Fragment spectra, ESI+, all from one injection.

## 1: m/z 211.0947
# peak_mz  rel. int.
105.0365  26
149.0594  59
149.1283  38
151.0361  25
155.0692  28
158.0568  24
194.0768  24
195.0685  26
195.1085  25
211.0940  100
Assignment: Ion formula probably C11H15O4+. This scan alone may not settle the call. Some main peaks are unassigned, so the spectrum may be mixed. Retention time: 1.8 min.

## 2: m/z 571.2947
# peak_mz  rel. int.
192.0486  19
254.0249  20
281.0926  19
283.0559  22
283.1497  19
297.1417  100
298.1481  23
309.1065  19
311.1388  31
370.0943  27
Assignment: Ion formula probably C24H44N4NaO10+. Another ion of the same compound would help confirm this. Estimated probability 0.84. Retention time: 2.0 min.
Peak assignments: 298.1481 C11H24NO8+

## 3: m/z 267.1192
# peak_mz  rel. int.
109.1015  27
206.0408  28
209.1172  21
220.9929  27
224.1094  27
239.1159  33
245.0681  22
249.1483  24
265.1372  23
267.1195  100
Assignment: Ion formula probably C12H20NaO5+. This spectrum alone may not be enough to confirm it. Retention time: 1.8 min.

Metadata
Organism listed for the study: Homo sapiens
MS platform: maXis
Preparation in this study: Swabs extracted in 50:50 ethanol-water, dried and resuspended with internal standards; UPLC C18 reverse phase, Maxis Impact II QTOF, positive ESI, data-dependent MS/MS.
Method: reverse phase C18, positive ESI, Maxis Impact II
Time: Week 8
Material: shirt swab
Data set: Lululemon clothes study
